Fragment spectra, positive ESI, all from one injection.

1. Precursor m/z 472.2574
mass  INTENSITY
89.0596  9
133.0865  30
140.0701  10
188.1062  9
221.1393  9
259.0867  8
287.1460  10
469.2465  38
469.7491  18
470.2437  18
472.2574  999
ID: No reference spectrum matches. Formula: undetermined. Small ions: 133.0865 C6H13O3+, 89.0596 C4H9O2+. Possible markers: 133.0865 (polyethylene glycol unit), 89.0596 (polyethylene glycol unit). Retention 4.3 min.

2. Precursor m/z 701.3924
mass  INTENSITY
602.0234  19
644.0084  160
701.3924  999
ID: Composition C30H62NaO16+; not identified further. This ion alone may not settle the call. Retention 4.1 min.

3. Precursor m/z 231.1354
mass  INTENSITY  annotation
79.0547  48  C6H7+
84.9585  22
103.0530  61
105.0696  999
106.0732  58
127.0718  128
139.0726  124
231.1350  119  precursor
ID: Ion C11H15N6+, likely [M+H]+ of C11H14N6; structure open. Class: Benzene and substituted derivatives. Estimated probability 0.80. Retention 3.6 min.
Chance of each structure for C11H14N6 [M+H]+: 2-N-[(2-methylphenyl)methyl]-1,3,5-triazine-2,4,6-triamine, Cc1ccccc1CNc1nc(N)nc(N)n1 50%; 2-N-[(4-methylphenyl)methyl]-1,3,5-triazine-2,4,6-triamine, Cc1ccc(CNc2nc(N)nc(N)n2)cc1 4%; other 46%

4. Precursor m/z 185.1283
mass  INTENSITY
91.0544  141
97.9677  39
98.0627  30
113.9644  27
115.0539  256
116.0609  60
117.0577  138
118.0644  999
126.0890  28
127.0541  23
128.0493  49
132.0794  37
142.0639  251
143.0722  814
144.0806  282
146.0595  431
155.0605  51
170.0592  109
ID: Best ion formula, uncertain: C9H17N2O2+. Some main peaks are unassigned, so the spectrum may be mixed. Retention 0.9 min.

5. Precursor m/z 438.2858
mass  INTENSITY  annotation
123.0776  80
272.2070  70
274.2173  504  C18H28NO+
275.2238  157  C18H29NO+•
438.2841  999  precursor
ID: Best ion formula, uncertain: C24H40NO6+. Estimated probability 0.57. Retention 4.7 min.

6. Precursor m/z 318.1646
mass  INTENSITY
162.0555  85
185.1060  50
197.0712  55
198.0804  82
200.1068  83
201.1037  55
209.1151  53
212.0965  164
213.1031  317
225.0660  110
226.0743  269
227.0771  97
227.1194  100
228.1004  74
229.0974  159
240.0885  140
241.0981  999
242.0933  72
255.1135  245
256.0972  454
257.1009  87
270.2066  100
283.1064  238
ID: Probably not a sample metabolite as such: calcium adduct ion, CaC13H30N2O2S+. Estimated probability 0.60. Retention 4.0 min.

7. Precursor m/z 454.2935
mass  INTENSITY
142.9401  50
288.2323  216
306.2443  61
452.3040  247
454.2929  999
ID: Composition C26H41NNaO4+; not identified further. This ion alone may not settle the call. Retention 5.2 min.

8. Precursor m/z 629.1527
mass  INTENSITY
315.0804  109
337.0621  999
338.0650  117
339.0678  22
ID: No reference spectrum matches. Formula: undetermined. Retention 0.3 min.

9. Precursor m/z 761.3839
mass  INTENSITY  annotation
70.0646  28
140.0681  113
155.0815  72  C7H11N2O2+
166.0867  27
201.1225  97  C9H17N2O3+
229.1168  103  C10H17N2O4+
263.1041  58
269.1237  225
270.1086  92
280.1311  95
287.1363  73  C12H15N8O+
328.1911  49  C20H26NO3+
337.1512  33
389.1871  70
390.1795  29
416.1945  43
417.1747  150
434.2031  999
435.2044  287
533.2650  49
761.3829  27  precursor
ID: Best ion formula, uncertain: C35H53N8O11+. Class: Carboxylic acids and derivatives. Estimated probability 0.77. Retention 4.1 min.
Chance of each structure for C35H52N8O11 [M+H]+: CCC(C)C(NC(=O)C(N)CC(=O)O)C(=O)NC(C(=O)N1CCCC1C(=O)NCC(=O)NC(CC(N)=O)C(=O)NC(Cc1ccccc1)C(=O)O)C(C)C (in silico) 10%; other 90%

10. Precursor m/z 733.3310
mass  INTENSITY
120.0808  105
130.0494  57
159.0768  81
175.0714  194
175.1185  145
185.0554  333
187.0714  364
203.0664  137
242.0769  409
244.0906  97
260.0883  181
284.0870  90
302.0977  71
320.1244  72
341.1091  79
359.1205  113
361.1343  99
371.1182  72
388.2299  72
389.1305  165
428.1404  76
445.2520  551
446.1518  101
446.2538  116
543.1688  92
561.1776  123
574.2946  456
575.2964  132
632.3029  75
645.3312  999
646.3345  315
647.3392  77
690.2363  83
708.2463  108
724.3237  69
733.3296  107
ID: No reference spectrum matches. Formula: undetermined. Small ions: 130.0494 C5H8NO3+, 120.0808 C8H10N+. Retention 3.7 min.

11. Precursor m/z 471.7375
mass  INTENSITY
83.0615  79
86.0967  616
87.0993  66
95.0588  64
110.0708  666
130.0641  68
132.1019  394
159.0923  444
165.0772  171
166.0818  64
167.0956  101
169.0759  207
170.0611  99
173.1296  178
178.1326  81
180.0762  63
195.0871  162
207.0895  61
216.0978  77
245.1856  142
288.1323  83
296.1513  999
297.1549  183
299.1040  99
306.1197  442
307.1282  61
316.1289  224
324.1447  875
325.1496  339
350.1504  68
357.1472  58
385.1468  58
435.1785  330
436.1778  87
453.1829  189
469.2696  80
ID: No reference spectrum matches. Formula: undetermined. Small ions: 132.1019 C6H14NO2+, 130.0641 C9H8N+, 110.0708 C5H8N3+, 86.0967 C5H12N+. Possible markers: 110.0708 (histidine immonium), 86.0967 (leucine or isoleucine immonium). Retention 4.0 min.

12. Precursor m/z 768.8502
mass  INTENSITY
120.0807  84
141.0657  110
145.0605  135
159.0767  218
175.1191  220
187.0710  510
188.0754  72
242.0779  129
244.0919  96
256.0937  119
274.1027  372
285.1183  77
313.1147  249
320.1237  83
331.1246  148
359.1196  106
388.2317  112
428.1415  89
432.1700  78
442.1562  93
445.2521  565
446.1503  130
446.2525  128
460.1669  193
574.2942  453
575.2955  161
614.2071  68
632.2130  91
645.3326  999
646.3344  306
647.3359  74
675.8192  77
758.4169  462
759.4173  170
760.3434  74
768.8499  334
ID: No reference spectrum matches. Formula: undetermined. Small ions: 145.0605 C5H9N2O3+, 141.0657 C6H9N2O2+, 120.0807 C8H10N+. Retention 3.7 min.

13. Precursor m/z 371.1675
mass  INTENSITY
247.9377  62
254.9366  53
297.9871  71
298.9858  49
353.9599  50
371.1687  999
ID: Best ion formula, uncertain: C16H28NaO8+. This scan alone may not settle the call. Retention 4.6 min.

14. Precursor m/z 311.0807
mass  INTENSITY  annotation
92.0494  216  C6H6N+ (*c1ccc(N)cc1)
108.0441  437  C6H6NO+
109.0470  27
127.0501  43  C5H7N2O2+
141.0532  42
154.0607  121  C6H8N3O2+ (*Nc1cc(OC)nc(OC)n1)
155.0682  88
156.0110  378  C6H6NO2S+ (*S(=O)(=O)c1ccc(N)cc1)
156.0764  999  C6H10N3O2+ (*Nc1cc(OC)nc(OC)n1)
157.0792  69
173.0578  92
218.0225  92  C6H8N3O4S+ (*S(=O)(=O)Nc1cc(OC)nc(OC)n1)
230.0797  51
245.1031  121  C12H13N4O2+ (H2O2S lost)
311.0807  163  precursor
ID: Likely Sulfadimethoxine, COc1cc(NS(=O)(=O)c2ccc(N)cc2)nc(OC)n1 (C12H14N4O4S, [M+H]+). Class: Benzene and substituted derivatives. Estimated probability 0.79. Retention 4.4 min.
Chance of each structure for C12H14N4O4S [M+H]+: Sulfadimethoxine, COc1cc(NS(=O)(=O)c2ccc(N)cc2)nc(OC)n1 79%; sulphamoprine, COc1cc(OC)nc(NS(=O)(=O)c2ccc(N)cc2)n1 9%; Sulfadoxine, COc1ncnc(NS(=O)(=O)c2ccc(N)cc2)c1OC 5%; other 7%

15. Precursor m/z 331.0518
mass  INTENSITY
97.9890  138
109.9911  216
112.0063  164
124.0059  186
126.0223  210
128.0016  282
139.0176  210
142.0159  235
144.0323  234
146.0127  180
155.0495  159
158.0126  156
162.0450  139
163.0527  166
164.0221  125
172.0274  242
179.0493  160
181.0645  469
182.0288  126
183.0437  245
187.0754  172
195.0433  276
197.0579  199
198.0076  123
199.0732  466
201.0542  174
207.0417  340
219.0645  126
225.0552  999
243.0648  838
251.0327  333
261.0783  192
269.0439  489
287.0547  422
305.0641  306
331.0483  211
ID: Probably not a sample metabolite as such: calcium adduct ion, CaC12H19O6S+. Estimated probability 0.72. Retention 0.3 min.

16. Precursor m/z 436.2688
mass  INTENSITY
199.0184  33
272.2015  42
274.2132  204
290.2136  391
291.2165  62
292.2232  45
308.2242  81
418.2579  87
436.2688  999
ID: Composition C24H38NO6+; not identified further. Retention 4.9 min.

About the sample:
Organism or sample type: Homo sapiens
MS platform: maXis
Preparation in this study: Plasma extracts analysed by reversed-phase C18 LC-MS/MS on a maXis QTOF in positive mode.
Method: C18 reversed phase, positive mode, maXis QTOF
Material: blood plasma
Dataset: ONR - Human-Plasma - QTOF
Accession: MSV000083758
